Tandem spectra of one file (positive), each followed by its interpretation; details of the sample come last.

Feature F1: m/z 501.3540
67.0964	3
71.0251	2
78.0482	3
81.0699	4 "C6H9+"
90.9767	4
95.0854	15 "C7H11+"
105.0698	3 "C8H9+"
107.0857	3 "C8H11+"
109.1012	11 "C8H13+"
111.0803	6 "C7H11O+"
121.1016	4 "C9H13+"
133.1016	5 "C10H13+"
135.1172	4 "C10H15+"
149.1325	4 "C11H17+"
150.0303	3 "C8H6O3+•"
163.1475	9 "C12H19+"
175.1482	5 "C13H19+"
187.1488	4 "C14H19+"
189.1646	6 "C14H21+"
190.1679	3
201.1640	4 "C15H21+"
203.1793	7 "C15H23+"
221.1897	4 "C15H25O+"
247.2055	4 "C17H27O+"
423.3609	15 "C28H48NaO+ (loss of CH2O4)"
424.3651	6
441.3727	5
501.3550	100 "precursor"
Annotation?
Tentative composition C29H50NaO5+. Confidence 0.50. Elutes at 7.0 min.

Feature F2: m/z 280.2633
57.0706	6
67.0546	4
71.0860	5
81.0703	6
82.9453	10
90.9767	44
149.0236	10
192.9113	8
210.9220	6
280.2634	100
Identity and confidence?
Ion formula C18H34NO+; adduct and structure open. This scan alone may not settle the call. Elutes at 7.1 min.

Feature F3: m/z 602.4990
67.0547	14 "C5H7+"
69.0702	24 "C5H9+"
81.0701	59 "C6H9+"
83.0857	8 "C6H11+"
95.0857	38 "C7H11+"
97.1015	6 "C7H13+"
101.0665	6
107.0856	7 "C8H11+"
109.1015	29 "C8H13+"
111.1166	7 "C8H15+"
116.9482	6
121.1013	15 "C9H13+"
123.1168	33 "C9H15+"
133.1012	8 "C10H13+"
137.0971	7 "C9H13O+"
137.1322	9 "C10H17+"
161.1325	8 "C12H17+"
194.9338	7
217.1956	12 "C16H25+"
235.2055	7 "C16H27O+"
243.2108	12 "C18H27+"
243.8139	6
253.2161	14 "C16H29O2+"
261.2210	15 "C18H29O+"
262.9241	11
271.7151	6
279.2321	100 "C18H31O2+"
280.2368	7
297.2431	29 "C18H33O3+"
447.3458	6
What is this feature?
Ion C34H68NO7+, likely [M+NH4]+ of C34H64O7; structure open. Confidence 0.89. Elutes at 7.1 min.

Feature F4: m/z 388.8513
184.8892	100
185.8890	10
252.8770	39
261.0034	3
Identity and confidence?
Reads as inorganic or metal-containing ion. Confidence 0.80. Elutes at 8.3 min.

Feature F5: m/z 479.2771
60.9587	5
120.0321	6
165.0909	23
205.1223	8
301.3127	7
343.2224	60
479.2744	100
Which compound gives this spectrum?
Tentative composition C28H40NaO5+. This ion alone may not settle the call. Elutes at 7.1 min.

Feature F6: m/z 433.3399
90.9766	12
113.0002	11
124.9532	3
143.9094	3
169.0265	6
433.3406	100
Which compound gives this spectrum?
Tentative composition C26H45N2O3+. This scan alone may not settle the call. Elutes at 7.2 min.

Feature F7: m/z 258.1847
57.0702	2 "C4H9+"
57.9839	1
69.9413	2
188.1072	2 "C12H14NO+ (loss of C5H10)"
195.9560	2
215.1301	11 "C14H17NO+•"
216.1392	4 "C14H18NO+ (loss of C3H6)"
228.1385	9 "C15H18NO+ (loss of C2H6)"
230.1530	4 "C15H20NO+ (loss of C2H4)"
242.1536	10 "C16H20NO+ (loss of CH4)"
243.1605	11
258.1852	100 "precursor"
Which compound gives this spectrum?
Ion formula C17H24NO+; adduct and structure open. Confidence 0.99. Elutes at 6.8 min.
